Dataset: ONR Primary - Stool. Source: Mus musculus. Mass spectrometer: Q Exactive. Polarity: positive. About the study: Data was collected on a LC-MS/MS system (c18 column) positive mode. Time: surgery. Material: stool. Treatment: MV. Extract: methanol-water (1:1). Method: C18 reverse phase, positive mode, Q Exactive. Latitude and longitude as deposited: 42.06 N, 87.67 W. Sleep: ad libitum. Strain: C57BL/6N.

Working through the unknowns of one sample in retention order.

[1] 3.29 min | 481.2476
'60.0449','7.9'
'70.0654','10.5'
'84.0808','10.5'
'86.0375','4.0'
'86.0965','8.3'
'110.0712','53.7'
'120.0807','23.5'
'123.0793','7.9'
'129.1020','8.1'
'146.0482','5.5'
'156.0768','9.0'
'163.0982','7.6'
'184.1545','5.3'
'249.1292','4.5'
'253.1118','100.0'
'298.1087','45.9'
Small ions: 156.0768 C6H10N3O2+, 129.1020 C6H13N2O+, 120.0807 C8H10N+, 110.0712 C5H8N3+, 86.0965 C5H12N+, 84.0808 C5H10N+, 70.0654 C4H8N+, 60.0449 C2H6NO+. Possible markers: 120.0807 (phenylalanine immonium), 110.0712 (histidine immonium). Formula candidates: C23H37N4O5S+ (score 0.11, explains 89%).

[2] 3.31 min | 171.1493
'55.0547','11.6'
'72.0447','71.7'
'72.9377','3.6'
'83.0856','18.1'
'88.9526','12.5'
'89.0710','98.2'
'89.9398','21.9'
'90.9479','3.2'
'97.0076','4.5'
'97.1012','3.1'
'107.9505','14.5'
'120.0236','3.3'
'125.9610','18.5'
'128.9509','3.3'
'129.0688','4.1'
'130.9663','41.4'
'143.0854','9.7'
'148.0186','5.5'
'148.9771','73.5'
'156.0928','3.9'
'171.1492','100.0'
[M+H]+ of C9H18N2O; best candidate, uncertain: 3-Cyclohexyl-1,1-dimethylurea, CN(C)C(=O)NC1CCCCC1.
Structure candidates for C9H18N2O [M+H]+, most likely first: 3-Cyclohexyl-1,1-dimethylurea, CN(C)C(=O)NC1CCCCC1 60%; something else 40%
Peak formulas, by exact mass: 171.1492 precursor; 89.0710 C3H9N2O+ loss of C6H10; 83.0856 C6H11+ loss of C3H8N2O; 72.0447 C3H6NO+ loss of C6H13N; 55.0547 C4H7+ loss of C5H12N2O

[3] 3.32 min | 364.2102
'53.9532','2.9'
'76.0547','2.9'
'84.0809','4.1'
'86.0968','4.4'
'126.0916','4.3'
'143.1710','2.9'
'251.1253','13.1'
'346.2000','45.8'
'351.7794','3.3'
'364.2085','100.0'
C18H31NNaO5+; most likely C18H31NO5 as [M+Na]+. No structure assigned.
Peak formulas, by exact mass: 364.2085 precursor; 346.2000 C18H29NNaO4+ loss of H2O; 251.1253 C12H20NaO4+ loss of C6H11NO; 126.0916 C7H12NO+; 86.0968 C5H12N+; 84.0809 C5H10N+

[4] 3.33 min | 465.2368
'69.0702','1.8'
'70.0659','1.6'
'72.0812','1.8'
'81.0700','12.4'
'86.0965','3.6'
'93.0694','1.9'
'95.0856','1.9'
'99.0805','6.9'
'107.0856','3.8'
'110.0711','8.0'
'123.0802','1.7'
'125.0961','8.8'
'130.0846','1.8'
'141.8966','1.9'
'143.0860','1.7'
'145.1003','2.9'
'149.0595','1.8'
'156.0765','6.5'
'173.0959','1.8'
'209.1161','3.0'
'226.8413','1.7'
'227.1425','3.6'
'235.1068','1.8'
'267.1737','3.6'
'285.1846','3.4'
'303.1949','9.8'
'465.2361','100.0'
Best ion formula, uncertain: C25H34N2NaO5+. Another ion of the same compound would help confirm this.
Peak formulas, by exact mass: 465.2361 precursor; 303.1949 C19H27O3+ loss of C6H7N2NaO2; 285.1846 C19H25O2+ loss of C6H9N2NaO3; 267.1737 C19H23O+ loss of C6H11N2NaO4; 235.1068 C12H15N2O3+; 227.1425 C16H19O+; 173.0959 C12H13O+; 149.0595 C9H9O2+; 145.1003 C11H13+; 143.0860 C11H11+; 125.0961 C8H13O+; 123.0802 C8H11O+; 107.0856 C8H11+; 99.0805 C6H11O+; 95.0856 C7H11+; 93.0694 C7H9+; 86.0965 C5H12N+; 81.0700 C6H9+; 72.0812 C4H10N+; 70.0659 C4H8N+; 69.0702 C5H9+

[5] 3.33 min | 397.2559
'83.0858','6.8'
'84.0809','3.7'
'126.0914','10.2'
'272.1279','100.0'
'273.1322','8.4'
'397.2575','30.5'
Best ion formula, uncertain: C20H38NaO6+. A better scan would help confirm this. Some main peaks are unassigned, so the spectrum may be mixed.

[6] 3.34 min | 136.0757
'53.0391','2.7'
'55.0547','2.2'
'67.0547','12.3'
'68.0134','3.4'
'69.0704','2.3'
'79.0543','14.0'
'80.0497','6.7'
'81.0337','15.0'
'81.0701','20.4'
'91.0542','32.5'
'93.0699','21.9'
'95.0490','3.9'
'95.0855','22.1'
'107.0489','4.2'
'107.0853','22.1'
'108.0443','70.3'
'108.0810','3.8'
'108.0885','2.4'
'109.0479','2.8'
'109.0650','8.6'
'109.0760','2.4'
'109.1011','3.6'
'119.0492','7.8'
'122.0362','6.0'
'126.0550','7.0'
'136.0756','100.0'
The ion is C8H10NO+. A better scan would help confirm this.
Peak formulas, by exact mass: 136.0756 precursor; 119.0492 C8H7O+ loss of NH3; 109.0650 C7H9O+ loss of HCN; 108.0810 C7H10N+ loss of CO; 108.0443 C6H6NO+ loss of C2H4; 107.0489 C7H7O+ loss of CH3N; 95.0490 C6H7O+ loss of C2H3N; 93.0699 C7H9+ loss of HNCO; 91.0542 C7H7+ loss of CH3NO; 81.0701 C6H9+ loss of C2HNO; 81.0337 C5H5O+ loss of C3H5N; 80.0497 C5H6N+ loss of C3H4O; 79.0543 C6H7+ loss of C2H3NO; 68.0134 C3H2NO+ loss of C5H8; 67.0547 C5H7+ loss of C3H3NO

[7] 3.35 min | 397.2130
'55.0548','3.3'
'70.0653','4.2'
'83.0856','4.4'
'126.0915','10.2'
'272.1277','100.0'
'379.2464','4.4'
Best ion formula, uncertain: C23H29N2O4+.
Peak formulas, by exact mass: 272.1277 C16H18NO3+ loss of C7H11NO; 126.0915 C7H12NO+; 83.0856 C6H11+; 70.0653 C4H8N+

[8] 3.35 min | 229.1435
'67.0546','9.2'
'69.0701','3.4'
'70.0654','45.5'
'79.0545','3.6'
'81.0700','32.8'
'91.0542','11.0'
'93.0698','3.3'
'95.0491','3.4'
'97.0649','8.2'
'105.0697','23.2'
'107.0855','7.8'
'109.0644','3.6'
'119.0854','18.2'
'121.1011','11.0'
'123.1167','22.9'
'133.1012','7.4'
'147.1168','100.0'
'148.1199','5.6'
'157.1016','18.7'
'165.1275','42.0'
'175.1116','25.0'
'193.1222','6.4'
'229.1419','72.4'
Mass differences fit 3 H2O to 175.1116, CH2O2 + H2O to 165.1275. Small ions: 165.1275 C11H17O+, 123.1167 C9H15+, 121.1011 C9H13+, 107.0855 C8H11+, 97.0649 C6H9O+, 81.0700 C6H9+, 70.0654 C4H8N+, 67.0546 C5H7+. Possible markers: 70.0654 (proline immonium).

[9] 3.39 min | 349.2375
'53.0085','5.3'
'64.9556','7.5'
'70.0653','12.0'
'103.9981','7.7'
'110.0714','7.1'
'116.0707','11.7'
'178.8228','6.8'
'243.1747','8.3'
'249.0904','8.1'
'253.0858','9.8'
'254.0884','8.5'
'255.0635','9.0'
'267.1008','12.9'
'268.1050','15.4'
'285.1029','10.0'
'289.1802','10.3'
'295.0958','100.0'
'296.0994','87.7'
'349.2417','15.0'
Small ions: 116.0707 C5H10NO2+, 110.0714 C5H8N3+, 70.0653 C4H8N+.

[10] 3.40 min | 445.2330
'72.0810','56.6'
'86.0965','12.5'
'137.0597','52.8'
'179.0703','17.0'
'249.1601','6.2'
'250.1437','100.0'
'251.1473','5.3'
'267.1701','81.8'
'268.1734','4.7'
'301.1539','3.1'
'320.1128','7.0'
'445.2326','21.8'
[M+H]+ of C24H32N2O6; best candidate, uncertain: JBIR-94, COc1cc(CCC(=O)NCCCCNC(=O)CCc2ccc(O)c(OC)c2)ccc1O.
Structure candidates for C24H32N2O6 [M+H]+, most likely first: JBIR-94, COc1cc(CCC(=O)NCCCCNC(=O)CCc2ccc(O)c(OC)c2)ccc1O 70%; something else 30%
Peak formulas, by exact mass: 445.2326 precursor; 320.1128 C16H18NO6+ loss of C8H15N; 267.1701 C14H23N2O3+ loss of C10H10O3; 250.1437 C14H20NO3+ loss of C10H13NO3; 249.1601 C14H21N2O2+ loss of C10H12O4; 179.0703 C10H11O3+; 137.0597 C8H9O2+; 86.0965 C5H12N+; 72.0810 C4H10N+

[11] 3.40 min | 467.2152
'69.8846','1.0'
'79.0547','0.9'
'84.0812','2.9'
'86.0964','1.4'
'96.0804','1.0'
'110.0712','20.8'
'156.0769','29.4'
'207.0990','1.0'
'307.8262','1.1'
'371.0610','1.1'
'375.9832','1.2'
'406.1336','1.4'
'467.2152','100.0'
The ion is C24H32N2NaO6+. Another ion of the same compound would help confirm this.

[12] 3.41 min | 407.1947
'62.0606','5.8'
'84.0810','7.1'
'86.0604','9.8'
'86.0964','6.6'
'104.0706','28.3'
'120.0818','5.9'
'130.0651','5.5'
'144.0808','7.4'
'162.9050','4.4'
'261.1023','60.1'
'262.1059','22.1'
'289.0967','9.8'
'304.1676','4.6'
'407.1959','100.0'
C22H28N2NaO4+; most likely C22H28N2O4 as [M+Na]+. No structure assigned. Another ion of the same compound would help confirm this.
Peak formulas, by exact mass: 407.1959 precursor; 304.1676 C19H23NNaO+ loss of C3H5NO3; 144.0808 C10H10N+; 130.0651 C9H8N+; 104.0706 C4H10NO2+; 86.0964 C5H12N+; 86.0604 C4H8NO+; 84.0810 C5H10N+; 62.0606 C2H8NO+

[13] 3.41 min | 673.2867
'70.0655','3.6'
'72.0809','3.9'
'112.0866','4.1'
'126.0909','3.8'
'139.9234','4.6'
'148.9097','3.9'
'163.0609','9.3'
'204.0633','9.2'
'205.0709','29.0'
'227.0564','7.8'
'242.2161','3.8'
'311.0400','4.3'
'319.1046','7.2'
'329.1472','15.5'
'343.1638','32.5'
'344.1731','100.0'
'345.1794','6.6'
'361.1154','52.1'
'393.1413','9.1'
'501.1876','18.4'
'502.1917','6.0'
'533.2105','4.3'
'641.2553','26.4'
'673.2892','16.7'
Best ion formula, uncertain: C34H42N4NaO9+. A better scan would help confirm this.
Peak formulas, by exact mass: 673.2892 precursor; 641.2553 C33H38N4NaO8+ loss of CH4O; 344.1731 C20H23N3NaO+; 329.1472 C16H22N2NaO4+; 227.0564 C11H7N4O2+; 205.0709 C8H13O6+; 204.0633 C9H11NNaO3+; 112.0866 C5H10N3+

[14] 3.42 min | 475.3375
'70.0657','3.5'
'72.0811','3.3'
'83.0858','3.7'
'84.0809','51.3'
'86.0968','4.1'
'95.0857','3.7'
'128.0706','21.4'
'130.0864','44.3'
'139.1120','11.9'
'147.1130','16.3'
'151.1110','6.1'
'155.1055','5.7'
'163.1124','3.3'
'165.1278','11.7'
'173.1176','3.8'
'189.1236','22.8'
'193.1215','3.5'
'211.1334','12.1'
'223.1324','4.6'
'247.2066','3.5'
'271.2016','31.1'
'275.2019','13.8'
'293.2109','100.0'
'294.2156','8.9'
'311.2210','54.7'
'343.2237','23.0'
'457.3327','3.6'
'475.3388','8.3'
Best ion formula, uncertain: C24H47N2O7+.
Peak formulas, by exact mass: 475.3388 precursor; 343.2237 C17H31N2O5+ loss of C7H16O2; 311.2210 C18H31O4+ loss of C6H16N2O3; 271.2016 C14H27N2O3+; 223.1324 C13H19O3+; 211.1334 C12H19O3+; 189.1236 C8H17N2O3+; 165.1278 C11H17O+; 151.1110 C10H15O+; 147.1130 C6H15N2O2+; 139.1120 C9H15O+; 130.0864 C6H12NO2+; 128.0706 C6H10NO2+; 86.0968 C5H12N+; 84.0809 C5H10N+

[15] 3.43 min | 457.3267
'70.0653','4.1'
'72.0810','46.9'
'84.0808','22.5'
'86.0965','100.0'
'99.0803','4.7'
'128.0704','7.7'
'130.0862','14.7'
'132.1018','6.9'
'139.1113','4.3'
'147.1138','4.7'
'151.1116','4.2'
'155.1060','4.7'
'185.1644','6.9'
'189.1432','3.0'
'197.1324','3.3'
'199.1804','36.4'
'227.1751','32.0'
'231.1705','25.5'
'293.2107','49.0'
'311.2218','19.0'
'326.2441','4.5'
The ion is C24H45N2O6+. A better scan would help confirm this.
Peak formulas, by exact mass: 311.2218 C18H31O4+ loss of C6H14N2O2; 293.2107 C18H29O3+ loss of C6H16N2O3; 231.1705 C11H23N2O3+; 227.1751 C12H23N2O2+; 199.1804 C11H23N2O+; 185.1644 C10H21N2O+; 155.1060 C9H15O2+; 151.1116 C10H15O+; 139.1113 C9H15O+; 132.1018 C6H14NO2+; 130.0862 C6H12NO2+; 128.0704 C6H10NO2+; 99.0803 C6H11O+; 86.0965 C5H12N+; 84.0808 C5H10N+; 72.0810 C4H10N+; 70.0653 C4H8N+

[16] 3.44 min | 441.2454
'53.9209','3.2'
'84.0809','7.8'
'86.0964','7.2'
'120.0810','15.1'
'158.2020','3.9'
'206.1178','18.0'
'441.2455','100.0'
Small ions: 120.0810 C8H10N+, 86.0964 C5H12N+, 84.0809 C5H10N+. Possible markers: 120.0810 (phenylalanine immonium), 86.0964 (leucine or isoleucine immonium), 84.0809 (lysine or pipecolate immonium).

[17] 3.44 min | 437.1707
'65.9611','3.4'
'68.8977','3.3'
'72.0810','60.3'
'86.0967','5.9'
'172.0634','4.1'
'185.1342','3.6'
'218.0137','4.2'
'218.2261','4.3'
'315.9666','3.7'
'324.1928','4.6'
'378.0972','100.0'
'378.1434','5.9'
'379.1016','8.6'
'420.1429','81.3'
Best ion formula, uncertain: C24H25N2O6+.
Peak formulas, by exact mass: 420.1429 C24H22NO6+ loss of NH3; 378.0972 C21H16NO6+ loss of C3H9N; 86.0967 C5H12N+; 72.0810 C4H10N+

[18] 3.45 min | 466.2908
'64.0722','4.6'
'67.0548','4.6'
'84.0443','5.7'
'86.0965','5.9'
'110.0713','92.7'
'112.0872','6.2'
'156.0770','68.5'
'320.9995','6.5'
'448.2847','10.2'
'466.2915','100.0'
C24H40N3O6+; most likely C24H39N3O6 as [M+H]+. No structure assigned.
Peak formulas, by exact mass: 466.2915 precursor; 156.0770 C6H10N3O2+; 112.0872 C5H10N3+; 110.0713 C5H8N3+; 86.0965 C5H12N+; 84.0443 C4H6NO+; 67.0548 C5H7+

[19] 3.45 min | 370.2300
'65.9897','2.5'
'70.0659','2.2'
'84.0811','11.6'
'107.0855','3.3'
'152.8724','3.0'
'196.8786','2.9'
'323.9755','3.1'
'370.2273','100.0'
Small ions: 107.0855 C8H11+, 84.0811 C5H10N+. Possible markers: 84.0811 (lysine or pipecolate immonium).
